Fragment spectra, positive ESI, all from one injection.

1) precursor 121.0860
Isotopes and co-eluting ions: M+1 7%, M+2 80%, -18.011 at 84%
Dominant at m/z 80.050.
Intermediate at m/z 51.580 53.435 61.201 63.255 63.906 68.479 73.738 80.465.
Best ion formula, uncertain: C5H13O3+. A better scan would help confirm this. Much of the strong signal is not assigned to this ion. Retention time: 32 s. Energy setting: 35.

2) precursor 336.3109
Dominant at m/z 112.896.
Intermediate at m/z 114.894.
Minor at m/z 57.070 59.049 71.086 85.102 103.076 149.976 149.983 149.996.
Best ion formula, uncertain: C18H42NO4+. Much of the strong signal is not assigned to this ion. The spectrum may be mixed. Retention time: 33 s. Energy setting: 35.

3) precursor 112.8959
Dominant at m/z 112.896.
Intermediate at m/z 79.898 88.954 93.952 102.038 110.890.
Reads as inorganic or metal-containing ion. Confidence 0.65. Retention time: 33 s. Energy setting: 35.

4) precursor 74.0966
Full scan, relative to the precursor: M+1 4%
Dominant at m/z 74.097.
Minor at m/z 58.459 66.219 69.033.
Best ion formula, uncertain: C4H12N+. Possibly formed in the source. Retention time: 34 s. Energy setting: 35.

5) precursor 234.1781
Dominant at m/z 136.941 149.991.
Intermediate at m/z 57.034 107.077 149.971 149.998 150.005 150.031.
Composition C12H25O4+; not identified further. The selected precursor is its M+1 isotope peak. The spectrum may be mixed. Retention time: 34 s. Energy setting: 35.

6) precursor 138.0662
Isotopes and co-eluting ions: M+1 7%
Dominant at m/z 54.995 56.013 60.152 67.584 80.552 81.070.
Best ion formula, uncertain: C6H8N3O+. Much of the strong signal is not assigned to this ion. Retention time: 35 s. Energy setting: 35.

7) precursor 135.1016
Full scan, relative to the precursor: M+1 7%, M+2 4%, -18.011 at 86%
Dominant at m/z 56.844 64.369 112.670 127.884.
Composition C6H15O3+; not identified further. A better scan would help confirm this. Much of the strong signal is not assigned to this ion. Retention time: 35 s. Energy setting: 35.

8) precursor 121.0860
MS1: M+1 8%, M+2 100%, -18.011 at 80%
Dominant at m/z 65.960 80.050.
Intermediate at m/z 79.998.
Best ion formula, uncertain: C5H13O3+. Much of the strong signal is not assigned to this ion. Retention time: 37 s. Energy setting: 35.

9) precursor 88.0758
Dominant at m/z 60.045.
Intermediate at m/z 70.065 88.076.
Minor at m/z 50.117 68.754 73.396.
Ion C4H10NO+, likely [M+H]+ of C4H9NO; structure open. Confidence 0.78. Retention time: 37 s. Energy setting: 35.
Peak formulas, by exact mass: 88.076: C4H10NO+ precursor | 70.065: C4H8N+ | 60.045: C2H6NO+
Ranked candidates for C4H9NO [M+H]+: N-ethylacetamide, CCNC(C)=O 27% | Butyramide, CCCC(N)=O 8% | not listed 65%

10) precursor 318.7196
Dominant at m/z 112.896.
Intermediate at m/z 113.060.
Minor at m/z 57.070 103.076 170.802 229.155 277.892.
Reads as inorganic or metal-containing ion. Confidence 0.80. The spectrum may be mixed. Retention time: 37 s. Energy setting: 35.

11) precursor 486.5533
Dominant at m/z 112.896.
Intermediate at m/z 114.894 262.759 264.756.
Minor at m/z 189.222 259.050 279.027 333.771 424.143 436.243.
Reads as inorganic or metal-containing ion. Confidence 0.80. Retention time: 38 s. Energy setting: 35.

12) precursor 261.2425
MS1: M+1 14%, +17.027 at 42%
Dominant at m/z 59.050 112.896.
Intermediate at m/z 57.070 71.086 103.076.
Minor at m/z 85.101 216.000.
Ion C15H33O3+, likely [M+H]+ of C15H32O3; structure open. Likely class: Organooxygen compounds. Confidence 0.96. Retention time: 39 s. Energy setting: 35.
Peak formulas, by exact mass: 103.076: C5H11O2+ | 85.101: C6H13+ | 71.086: C5H11+ | 59.050: C3H7O+ | 57.070: C4H9+
Ranked candidates for C15H32O3 [M+H]+: 1-[2-(2-methoxyethoxy)ethoxy]decane, CCCCCCCCCCOCCOCCOC 45% | not listed 55%

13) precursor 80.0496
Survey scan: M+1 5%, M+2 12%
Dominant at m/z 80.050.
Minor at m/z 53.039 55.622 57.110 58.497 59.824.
Composition C5H6N+; not identified further. A better scan would help confirm this. Confidence 0.96. Retention time: 39 s. Energy setting: 35.
Peak formulas, by exact mass: 80.050: C5H6N+ precursor | 53.039: C4H5+

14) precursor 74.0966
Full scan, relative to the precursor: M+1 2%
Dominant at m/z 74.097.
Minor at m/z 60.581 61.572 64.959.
Best ion formula, uncertain: C4H12N+. Possibly formed in the source. Retention time: 39 s. Energy setting: 35.

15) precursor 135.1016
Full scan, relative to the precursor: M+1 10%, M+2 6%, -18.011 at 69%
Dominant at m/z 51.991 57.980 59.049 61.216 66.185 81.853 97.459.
Ion C6H15O3+, likely [M+H]+ of C6H14O3; structure open. Much of the strong signal is not assigned to this ion. Retention time: 40 s. Energy setting: 35.

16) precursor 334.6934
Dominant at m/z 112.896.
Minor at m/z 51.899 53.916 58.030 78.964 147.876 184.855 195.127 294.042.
Reads as inorganic or metal-containing ion. Confidence 0.65. Retention time: 40 s. Energy setting: 35.

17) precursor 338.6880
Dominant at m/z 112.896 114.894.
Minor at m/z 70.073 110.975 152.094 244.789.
Reads as inorganic or metal-containing ion. Confidence 0.65. Retention time: 41 s. Energy setting: 35.

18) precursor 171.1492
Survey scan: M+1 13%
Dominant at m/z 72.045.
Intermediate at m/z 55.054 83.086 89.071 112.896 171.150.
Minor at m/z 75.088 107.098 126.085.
[M+H]+ of C9H18N2O; best candidate, uncertain: 3-Cyclohexyl-1,1-dimethylurea, CN(C)C(=O)NC1CCCCC1. Confidence 0.59. Retention time: 41 s. Energy setting: 35.
Peak formulas, by exact mass: 171.150: C9H19N2O+ precursor | 89.071: C3H9N2O+ | 83.086: C6H11+ | 72.045: C3H6NO+ | 55.054: C4H7+
Ranked candidates for C9H18N2O [M+H]+: 3-Cyclohexyl-1,1-dimethylurea, CN(C)C(=O)NC1CCCCC1 59% | N,N,4,4,6-pentamethyl-5,6-dihydro-1,3-oxazin-2-amine, CC1CC(C)(C)N=C(N(C)C)O1 5% | not listed 36%

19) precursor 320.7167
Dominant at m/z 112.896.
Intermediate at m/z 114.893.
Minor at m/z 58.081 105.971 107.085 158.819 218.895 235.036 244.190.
Reads as inorganic or metal-containing ion. Confidence 0.65. Retention time: 41 s. Energy setting: 35.

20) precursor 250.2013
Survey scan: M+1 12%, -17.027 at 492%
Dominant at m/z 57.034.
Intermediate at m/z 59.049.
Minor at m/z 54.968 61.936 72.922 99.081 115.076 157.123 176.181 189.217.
Best ion formula, uncertain: C12H28NO4+. Confidence 0.67. Retention time: 41 s. Energy setting: 35.
Peak formulas, by exact mass: 157.123: C9H17O2+ | 115.076: C6H11O2+ | 99.081: C6H11O+ | 59.049: C3H7O+ | 57.034: C3H5O+
Ranked candidates for C12H24O4 [M+NH4]+: C=CCOCC(C)OCC(C)OCC(C)O 31% | 2-[2-(2-prop-2-enoxypropoxy)propoxy]propan-1-ol, C=CCOC(C)COC(C)COC(C)CO 5% | not listed 64%

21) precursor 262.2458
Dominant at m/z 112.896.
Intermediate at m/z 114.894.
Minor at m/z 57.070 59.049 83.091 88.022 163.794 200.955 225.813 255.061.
Composition C15H33O3+; not identified further. The selected precursor is its M+1 isotope peak. The spectrum may be mixed. Retention time: 41 s. Energy setting: 35.

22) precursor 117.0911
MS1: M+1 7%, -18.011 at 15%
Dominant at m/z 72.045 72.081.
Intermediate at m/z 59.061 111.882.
Best ion formula, uncertain: C6H13O2+. Possibly formed in the source. Much of the strong signal is not assigned to this ion. Retention time: 41 s. Energy setting: 35.

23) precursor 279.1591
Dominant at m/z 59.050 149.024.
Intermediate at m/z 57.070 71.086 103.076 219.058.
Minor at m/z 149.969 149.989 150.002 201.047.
Ion C16H23O4+, likely [M+H]+ of C16H22O4; structure open. Likely class: Benzene and substituted derivatives. Confidence 0.82. The spectrum may be mixed. Retention time: 41 s. Energy setting: 35.
Peak formulas, by exact mass: 149.024: C8H5O3+ | 103.076: C5H11O2+ | 71.086: C5H11+ | 59.050: C3H7O+ | 57.070: C4H9+
Ranked candidates for C16H22O4 [M+H]+: Octyl hydrogen phthalate, CCCCCCCCOC(=O)c1ccccc1C(=O)O 13% | Dibutyl phthalate, CCCCOC(=O)c1ccccc1C(=O)OCCCC 7% | Diisobutyl phthalate, CC(C)COC(=O)c1ccccc1C(=O)OCC(C)C 5% | not listed 75%

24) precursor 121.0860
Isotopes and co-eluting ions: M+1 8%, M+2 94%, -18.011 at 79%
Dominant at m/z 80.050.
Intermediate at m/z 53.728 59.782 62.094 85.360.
Best ion formula, uncertain: C5H13O3+. A better scan would help confirm this. Much of the strong signal is not assigned to this ion. Retention time: 42 s. Energy setting: 35.

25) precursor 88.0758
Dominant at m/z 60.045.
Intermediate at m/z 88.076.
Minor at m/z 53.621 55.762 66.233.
Ion C4H10NO+, likely [M+H]+ of C4H9NO; structure open. A better scan would help confirm this. Confidence 0.73. Retention time: 43 s. Energy setting: 35.
Peak formulas, by exact mass: 88.076: C4H10NO+ precursor | 60.045: C2H6NO+
Ranked candidates for C4H9NO [M+H]+: N-ethylacetamide, CCNC(C)=O 14% | Butyramide, CCCC(N)=O 10% | 1-ethoxyethenamine, C=C(N)OCC 5% | not listed 71%

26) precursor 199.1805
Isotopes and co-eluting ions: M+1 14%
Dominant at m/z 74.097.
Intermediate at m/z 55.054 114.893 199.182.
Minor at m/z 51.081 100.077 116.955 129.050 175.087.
Ion C11H23N2O+, likely [M+H]+ of C11H22N2O; structure open. A better scan would help confirm this. Confidence 0.73. Retention time: 43 s. Energy setting: 35.
Peak formulas, by exact mass: 199.182: C11H23N2O+ precursor | 100.077: C5H10NO+ | 74.097: C4H12N+ | 55.054: C4H7+
Ranked candidates for C11H22N2O [M+H]+: 3-cyclohexyl-1,1-diethylurea, CCN(CC)C(=O)NC1CCCCC1 30% | 1-butyl-3-cyclohexylurea, CCCCNC(=O)NC1CCCCC1 5% | not listed 65%

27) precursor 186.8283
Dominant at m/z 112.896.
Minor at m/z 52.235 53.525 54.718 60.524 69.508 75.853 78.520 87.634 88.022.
Reads as inorganic or metal-containing ion. A better scan would help confirm this. Confidence 0.78. Retention time: 43 s. Energy setting: 35.

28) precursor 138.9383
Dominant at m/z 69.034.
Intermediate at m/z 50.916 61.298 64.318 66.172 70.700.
Best ion formula, uncertain: C4HClNaS+. A better scan would help confirm this. Much of the strong signal is not assigned to this ion. The spectrum may be mixed. Retention time: 43 s. Energy setting: 35.

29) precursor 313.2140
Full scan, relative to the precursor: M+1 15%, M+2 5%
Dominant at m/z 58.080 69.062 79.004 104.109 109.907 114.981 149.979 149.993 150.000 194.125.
Composition C16H34KO3+; not identified further. This ion alone may not settle the call. Much of the strong signal is not assigned to this ion. Retention time: 43 s. Energy setting: 35.

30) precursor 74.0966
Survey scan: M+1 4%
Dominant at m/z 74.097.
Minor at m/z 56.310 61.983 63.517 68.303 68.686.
Best ion formula, uncertain: C4H12N+. Possibly formed in the source. Retention time: 44 s. Energy setting: 35.

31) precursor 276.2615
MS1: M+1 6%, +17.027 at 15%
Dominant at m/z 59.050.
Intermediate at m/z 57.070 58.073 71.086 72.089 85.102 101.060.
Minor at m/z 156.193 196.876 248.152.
Ion C16H35O3+, likely [M+H]+ of C16H34O3; structure open. The selected precursor is its M+1 isotope peak. Confidence 0.92. Retention time: 45 s. Energy setting: 35.

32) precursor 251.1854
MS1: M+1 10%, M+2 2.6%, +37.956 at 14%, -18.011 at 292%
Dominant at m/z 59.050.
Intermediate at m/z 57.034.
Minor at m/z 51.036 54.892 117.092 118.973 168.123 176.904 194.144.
Tentatively Tetrapropylene glycol, CC(O)COC(C)COC(C)COC(C)CO or a related isomer (C12H26O5, [M+H]+). Likely class: Organooxygen compounds. Confidence 0.51. Retention time: 45 s. Energy setting: 35.
Peak formulas, by exact mass: 117.092: C6H13O2+ | 59.050: C3H7O+ | 57.034: C3H5O+
Ranked candidates for C12H26O5 [M+H]+: Tetrapropylene glycol, CC(O)COC(C)COC(C)COC(C)CO 32% | CC(O)COCC(C)OC(C)COCC(C)O 7% | 1-[2-[2-(2-hydroxypropoxy)propoxy]propoxy]propan-2-ol, CC(O)COCC(C)OCC(C)OCC(C)O 6% | 3-[3-[3-(3-hydroxypropoxy)propoxy]propoxy]propan-1-ol, OCCCOCCCOCCCOCCCO 4% | not listed 51%

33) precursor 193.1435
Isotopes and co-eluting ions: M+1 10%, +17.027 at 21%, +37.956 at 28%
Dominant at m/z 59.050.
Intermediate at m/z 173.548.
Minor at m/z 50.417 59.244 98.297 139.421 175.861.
Ion C9H21O4+, likely [M+H]+ of C9H20O4; structure open. Likely class: Organooxygen compounds. A better scan would help confirm this. Confidence 0.91. Retention time: 45 s. Energy setting: 35.
Peak formulas, by exact mass: 59.050: C3H7O+
Ranked candidates for C9H20O4 [M+H]+: 2-[2-(2-hydroxypropoxy)propoxy]propan-1-ol, CC(O)COC(C)COC(C)CO 17% | 1-[2-(2-hydroxypropoxy)propoxy]propan-2-ol, CC(O)COCC(C)OCC(C)O 9% | 3-[3-(3-hydroxypropoxy)propoxy]propan-1-ol, OCCCOCCCOCCCO 6% | not listed 68%

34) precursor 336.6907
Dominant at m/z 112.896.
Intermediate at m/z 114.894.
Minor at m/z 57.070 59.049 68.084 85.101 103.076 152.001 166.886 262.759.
Reads as inorganic or metal-containing ion. Confidence 0.80. Retention time: 45 s. Energy setting: 35.

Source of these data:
Organism or sample type: Vibrio cholerae
MS platform: Thermo Fusion Orbitrap
Study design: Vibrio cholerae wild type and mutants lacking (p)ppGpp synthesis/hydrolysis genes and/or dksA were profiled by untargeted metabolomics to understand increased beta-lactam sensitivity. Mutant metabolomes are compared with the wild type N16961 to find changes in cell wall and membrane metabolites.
Material: bacterial cells
Method: hilic pos
Strain: N16961 background
Run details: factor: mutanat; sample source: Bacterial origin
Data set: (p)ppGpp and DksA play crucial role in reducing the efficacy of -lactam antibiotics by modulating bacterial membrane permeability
